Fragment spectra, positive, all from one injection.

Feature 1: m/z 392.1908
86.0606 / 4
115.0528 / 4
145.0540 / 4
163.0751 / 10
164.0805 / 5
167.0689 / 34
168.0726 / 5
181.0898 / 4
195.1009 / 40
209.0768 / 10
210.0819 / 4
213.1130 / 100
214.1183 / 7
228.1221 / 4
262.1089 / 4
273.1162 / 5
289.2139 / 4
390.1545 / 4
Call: Likely formula C17H26O9 ([M+NH4]+, ion C17H30NO9+). RT 117 s.

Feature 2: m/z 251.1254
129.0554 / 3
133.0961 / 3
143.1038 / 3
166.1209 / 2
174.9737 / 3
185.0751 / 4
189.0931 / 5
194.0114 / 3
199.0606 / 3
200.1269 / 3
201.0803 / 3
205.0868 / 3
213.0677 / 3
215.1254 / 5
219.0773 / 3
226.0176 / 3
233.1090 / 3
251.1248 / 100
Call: Ion formula probably C12H20NaO4+. This scan alone may not settle the call. RT 105 s.

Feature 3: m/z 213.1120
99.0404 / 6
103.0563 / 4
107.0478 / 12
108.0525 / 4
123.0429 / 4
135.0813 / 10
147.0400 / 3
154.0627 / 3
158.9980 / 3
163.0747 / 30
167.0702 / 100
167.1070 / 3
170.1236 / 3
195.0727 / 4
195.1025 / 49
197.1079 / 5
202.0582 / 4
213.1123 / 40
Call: [M+H]+ of C11H16O4; best candidate, uncertain: 4-(3-hydroxypropyl)-2,6-dimethoxyphenol, COc1cc(CCCO)cc(OC)c1O. Likely class: Phenols. Confidence 0.55. RT 115 s.
Assigned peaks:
123.0429 = C7H7O2+ (C4H10O2 lost)
163.0747 = C10H11O2+ (CH6O2 lost)
167.0702 = C9H11O3+ (C2H6O lost)
213.1123 = C11H17O4+ (precursor)
Ranked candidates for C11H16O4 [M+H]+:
4-(3-hydroxypropyl)-2,6-dimethoxyphenol, COc1cc(CCCO)cc(OC)c1O: 0.55
other: 0.45

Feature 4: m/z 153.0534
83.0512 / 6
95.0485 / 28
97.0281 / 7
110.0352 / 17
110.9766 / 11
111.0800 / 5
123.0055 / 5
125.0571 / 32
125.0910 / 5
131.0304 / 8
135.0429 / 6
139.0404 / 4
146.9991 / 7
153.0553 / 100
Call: Precursor loses H2O to 135.0429. Fragments with one fitting formula: 97.0281 C5H5O2+. RT 106 s.

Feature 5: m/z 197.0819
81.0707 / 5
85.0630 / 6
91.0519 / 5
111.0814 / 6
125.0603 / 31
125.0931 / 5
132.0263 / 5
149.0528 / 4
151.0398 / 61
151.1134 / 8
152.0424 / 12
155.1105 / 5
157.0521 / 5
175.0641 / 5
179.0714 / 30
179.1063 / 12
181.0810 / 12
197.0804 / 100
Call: Ion formula probably C10H13O4+. This scan alone may not settle the call. RT 116 s.

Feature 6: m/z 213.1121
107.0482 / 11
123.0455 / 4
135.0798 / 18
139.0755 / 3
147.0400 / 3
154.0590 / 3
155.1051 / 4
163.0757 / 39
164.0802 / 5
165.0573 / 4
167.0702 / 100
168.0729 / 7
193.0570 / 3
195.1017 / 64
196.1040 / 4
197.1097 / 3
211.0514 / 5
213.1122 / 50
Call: [M+H]+ of C11H16O4; best candidate, uncertain: 4-(3-hydroxypropyl)-2,6-dimethoxyphenol, COc1cc(CCCO)cc(OC)c1O. Likely class: Phenols. Confidence 0.65. RT 116 s.
Assigned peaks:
107.0482 = C7H7O+ (C4H10O3 lost)
135.0798 = C9H11O+ (C2H6O3 lost)
163.0757 = C10H11O2+ (CH6O2 lost)
167.0702 = C9H11O3+ (C2H6O lost)
195.1017 = C11H15O3+ (H2O lost)
213.1122 = C11H17O4+ (precursor)
Ranked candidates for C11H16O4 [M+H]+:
4-(3-hydroxypropyl)-2,6-dimethoxyphenol, COc1cc(CCCO)cc(OC)c1O: 0.65
other: 0.35

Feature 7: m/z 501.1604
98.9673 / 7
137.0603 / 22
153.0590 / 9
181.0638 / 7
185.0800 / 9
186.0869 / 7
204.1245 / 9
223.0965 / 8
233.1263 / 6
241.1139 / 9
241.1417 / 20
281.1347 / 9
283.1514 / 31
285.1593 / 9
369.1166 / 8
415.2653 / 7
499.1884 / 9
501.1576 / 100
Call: Ion formula probably C20H30NaO13+. This scan alone may not settle the call. RT 113 s.

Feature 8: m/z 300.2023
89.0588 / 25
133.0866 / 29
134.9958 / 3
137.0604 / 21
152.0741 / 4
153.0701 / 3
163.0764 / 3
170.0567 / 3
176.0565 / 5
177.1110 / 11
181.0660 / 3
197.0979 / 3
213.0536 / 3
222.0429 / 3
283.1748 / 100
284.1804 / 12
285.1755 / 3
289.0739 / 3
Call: [M+NH4]+ of C12H26O7; best candidate, uncertain: Hexaethylene glycol, OCCOCCOCCOCCOCCOCCO. This scan alone may not settle the call. Confidence 0.51. RT 104 s.
Assigned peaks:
89.0588 = C4H9O2+
133.0866 = C6H13O3+ (C6H17NO4 lost)
137.0604 = C8H9O2+ (C4H21NO5 lost)
283.1748 = C12H27O7+ (NH3 lost)
Ranked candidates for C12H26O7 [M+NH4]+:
Hexaethylene glycol, OCCOCCOCCOCCOCCOCCO: 0.51
other: 0.49

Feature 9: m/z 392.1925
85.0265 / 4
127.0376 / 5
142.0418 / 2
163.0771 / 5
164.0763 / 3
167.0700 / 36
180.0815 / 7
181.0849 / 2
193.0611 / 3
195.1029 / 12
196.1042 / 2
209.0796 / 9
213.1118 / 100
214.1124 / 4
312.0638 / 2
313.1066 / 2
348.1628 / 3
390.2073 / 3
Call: Likely formula C17H26O9 ([M+NH4]+, ion C17H30NO9+). This scan alone may not settle the call. Confidence 0.74. RT 117 s.
Assigned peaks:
167.0700 = C9H11O3+
209.0796 = C11H13O4+ (C6H17NO5 lost)
213.1118 = C11H17O4+ (C6H13NO5 lost)

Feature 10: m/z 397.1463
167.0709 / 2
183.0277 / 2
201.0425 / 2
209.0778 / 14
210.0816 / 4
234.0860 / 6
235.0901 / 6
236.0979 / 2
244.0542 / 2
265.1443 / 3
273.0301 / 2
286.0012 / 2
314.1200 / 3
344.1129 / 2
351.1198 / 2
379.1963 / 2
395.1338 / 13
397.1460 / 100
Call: Ion formula probably C17H26NaO9+. This scan alone may not settle the call. RT 116 s.

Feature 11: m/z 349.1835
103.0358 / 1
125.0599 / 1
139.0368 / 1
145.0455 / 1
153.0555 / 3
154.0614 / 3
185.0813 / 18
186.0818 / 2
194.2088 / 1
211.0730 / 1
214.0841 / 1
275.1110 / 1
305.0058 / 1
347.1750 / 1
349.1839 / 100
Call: [M+Na]+ of C14H30O8; best candidate, uncertain: heptaethylene glycol, OCCOCCOCCOCCOCCOCCOCCO. Another ion of the same compound would help confirm this. Confidence 0.52. RT 120 s.
Assigned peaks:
125.0599 = C7H9O2+
154.0614 = C8H10O3+•
185.0813 = C9H13O4+ (C5H17NaO4 lost)
349.1839 = C14H30NaO8+ (precursor)

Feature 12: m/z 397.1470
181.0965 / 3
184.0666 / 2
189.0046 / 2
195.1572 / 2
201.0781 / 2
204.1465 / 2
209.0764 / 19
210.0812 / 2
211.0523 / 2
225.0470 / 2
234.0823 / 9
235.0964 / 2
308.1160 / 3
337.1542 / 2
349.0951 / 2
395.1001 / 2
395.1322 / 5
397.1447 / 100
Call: Ion formula probably C17H26NaO9+. This scan alone may not settle the call. RT 115 s.

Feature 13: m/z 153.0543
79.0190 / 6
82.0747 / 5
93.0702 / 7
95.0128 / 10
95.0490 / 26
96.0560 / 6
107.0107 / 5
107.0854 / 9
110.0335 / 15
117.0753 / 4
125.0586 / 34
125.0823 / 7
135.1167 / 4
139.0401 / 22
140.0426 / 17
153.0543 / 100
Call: The ion is C8H9O3+. May be an in-source fragment. RT 112 s.

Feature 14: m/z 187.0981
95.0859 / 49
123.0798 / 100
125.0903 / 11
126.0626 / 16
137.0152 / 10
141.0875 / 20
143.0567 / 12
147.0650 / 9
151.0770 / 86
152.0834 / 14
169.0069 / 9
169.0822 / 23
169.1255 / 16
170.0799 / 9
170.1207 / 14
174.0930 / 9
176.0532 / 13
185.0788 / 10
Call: Precursor loses 2 H2O to 151.0770. Fragments with one fitting formula: 95.0859 C7H11+. RT 116 s.

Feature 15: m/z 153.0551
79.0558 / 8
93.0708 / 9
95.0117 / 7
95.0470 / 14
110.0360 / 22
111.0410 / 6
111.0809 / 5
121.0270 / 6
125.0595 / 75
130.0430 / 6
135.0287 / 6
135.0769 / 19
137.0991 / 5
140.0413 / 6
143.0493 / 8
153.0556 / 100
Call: Likely formula C8H8O3 ([M+H]+, ion C8H9O3+). This scan alone may not settle the call. Confidence 0.79. RT 109 s.
Assigned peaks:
95.0117 = C5H3O2+ (C3H6O lost)
110.0360 = C6H6O2+•
125.0595 = C7H9O2+ (CO lost)
153.0556 = C8H9O3+ (precursor)

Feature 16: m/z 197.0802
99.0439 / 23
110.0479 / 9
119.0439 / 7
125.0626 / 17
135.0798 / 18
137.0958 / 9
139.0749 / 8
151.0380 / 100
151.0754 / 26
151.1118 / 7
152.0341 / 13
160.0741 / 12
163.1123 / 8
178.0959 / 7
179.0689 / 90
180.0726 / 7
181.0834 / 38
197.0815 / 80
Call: Likely formula C10H12O4 ([M+H]+, ion C10H13O4+). RT 111 s.

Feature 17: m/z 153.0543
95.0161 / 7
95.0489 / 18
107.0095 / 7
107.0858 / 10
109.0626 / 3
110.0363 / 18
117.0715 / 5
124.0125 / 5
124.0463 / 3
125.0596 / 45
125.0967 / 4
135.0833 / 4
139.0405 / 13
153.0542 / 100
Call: Likely formula C8H8O3 ([M+H]+, ion C8H9O3+). This scan alone may not settle the call. Confidence 0.82. RT 111 s.
Assigned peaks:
95.0489 = C6H7O+ (C2H2O2 lost)
110.0363 = C6H6O2+•
125.0596 = C7H9O2+ (CO lost)
153.0542 = C8H9O3+ (precursor)
Ranked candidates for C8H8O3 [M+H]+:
Ortho-Vanillin, COc1cccc(C=O)c1O: 0.26
Cc1cc2ooc2c(C)c1O: 0.03
2-Hydroxy-5-methoxybenzaldehyde, COc1ccc(O)c(C=O)c1: 0.03
other: 0.68

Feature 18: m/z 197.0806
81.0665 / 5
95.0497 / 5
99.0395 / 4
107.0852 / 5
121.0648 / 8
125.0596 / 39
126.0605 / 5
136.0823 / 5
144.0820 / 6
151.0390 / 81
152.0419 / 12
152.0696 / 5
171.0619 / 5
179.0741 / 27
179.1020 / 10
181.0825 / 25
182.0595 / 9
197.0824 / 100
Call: Precursor loses C2H6O to 151.0390. Fragments with one fitting formula: 125.0596 C7H9O2+, 121.0648 C8H9O+, 107.0852 C8H11+, 95.0497 C6H7O+. RT 115 s.

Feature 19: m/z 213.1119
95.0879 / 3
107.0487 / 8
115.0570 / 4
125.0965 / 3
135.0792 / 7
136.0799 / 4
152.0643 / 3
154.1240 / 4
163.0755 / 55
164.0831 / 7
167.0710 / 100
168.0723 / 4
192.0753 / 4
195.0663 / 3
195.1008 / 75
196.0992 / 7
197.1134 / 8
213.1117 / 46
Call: Ion formula probably C11H17O4+. Likely class: Phenols. Confidence 0.84. RT 116 s.
Assigned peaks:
107.0487 = C7H7O+ (C4H10O3 lost)
163.0755 = C10H11O2+ (CH6O2 lost)
195.1008 = C11H15O3+ (H2O lost)
213.1117 = C11H17O4+ (precursor)

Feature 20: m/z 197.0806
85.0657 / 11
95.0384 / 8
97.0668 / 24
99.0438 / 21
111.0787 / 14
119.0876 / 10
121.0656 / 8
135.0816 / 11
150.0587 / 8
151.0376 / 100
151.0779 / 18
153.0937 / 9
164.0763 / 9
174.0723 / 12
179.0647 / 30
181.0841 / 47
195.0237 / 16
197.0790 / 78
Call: Precursor loses C2H6O to 151.0376. Fragments with one fitting formula: 99.0438 C5H7O2+. RT 111 s.

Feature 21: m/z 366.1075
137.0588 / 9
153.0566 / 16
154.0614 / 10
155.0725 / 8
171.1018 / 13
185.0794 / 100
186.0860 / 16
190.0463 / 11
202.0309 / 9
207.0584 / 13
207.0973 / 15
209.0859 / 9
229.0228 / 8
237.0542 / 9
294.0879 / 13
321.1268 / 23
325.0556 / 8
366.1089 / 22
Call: Fragments with one fitting formula: 171.1018 C9H15O3+. RT 105 s.

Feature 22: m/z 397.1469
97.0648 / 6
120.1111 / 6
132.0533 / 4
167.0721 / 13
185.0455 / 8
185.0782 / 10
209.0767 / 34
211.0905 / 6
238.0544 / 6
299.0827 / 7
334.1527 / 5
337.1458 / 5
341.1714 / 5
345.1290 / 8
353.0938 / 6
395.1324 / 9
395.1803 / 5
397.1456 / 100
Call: Ion formula probably C17H26NaO9+. This scan alone may not settle the call. RT 113 s.

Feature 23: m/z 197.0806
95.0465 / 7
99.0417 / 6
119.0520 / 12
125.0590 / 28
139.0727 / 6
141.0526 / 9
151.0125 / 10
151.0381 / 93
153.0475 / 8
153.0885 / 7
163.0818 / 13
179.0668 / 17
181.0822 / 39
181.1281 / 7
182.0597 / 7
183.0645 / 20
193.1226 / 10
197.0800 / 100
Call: Likely formula C10H12O4 ([M+H]+, ion C10H13O4+). This scan alone may not settle the call. Confidence 0.86. RT 109 s.
Assigned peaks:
125.0590 = C7H9O2+ (C3H4O2 lost)
151.0381 = C8H7O3+ (C2H6O lost)
183.0645 = C9H11O4+ (CH2 lost)
197.0800 = C10H13O4+ (precursor)

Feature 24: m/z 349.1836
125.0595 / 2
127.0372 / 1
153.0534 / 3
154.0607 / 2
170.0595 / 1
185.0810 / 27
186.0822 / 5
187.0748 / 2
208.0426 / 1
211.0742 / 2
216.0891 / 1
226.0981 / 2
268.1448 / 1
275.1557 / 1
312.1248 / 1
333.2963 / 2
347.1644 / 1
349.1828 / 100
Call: [M+Na]+ of C14H30O8; a weak lead is heptaethylene glycol, OCCOCCOCCOCCOCCOCCOCCO or something close to it. Another ion of the same compound would help confirm this. Confidence 0.69. RT 119 s.
Assigned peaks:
125.0595 = C7H9O2+
127.0372 = C4H8NaO3+
153.0534 = C8H9O3+ (C6H21NaO5 lost)
185.0810 = C9H13O4+ (C5H17NaO4 lost)
349.1828 = C14H30NaO8+ (precursor)

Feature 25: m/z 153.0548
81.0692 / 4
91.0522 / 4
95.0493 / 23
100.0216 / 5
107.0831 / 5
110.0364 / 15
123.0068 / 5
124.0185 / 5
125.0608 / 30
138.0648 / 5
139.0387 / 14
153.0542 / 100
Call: The ion is C8H9O3+. May be an in-source fragment. Confidence 0.94. RT 110 s.
Assigned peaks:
81.0692 = C6H9+ (C2O3 lost)
95.0493 = C6H7O+ (C2H2O2 lost)
110.0364 = C6H6O2+•
139.0387 = C7H7O3+ (CH2 lost)
153.0542 = C8H9O3+ (precursor)
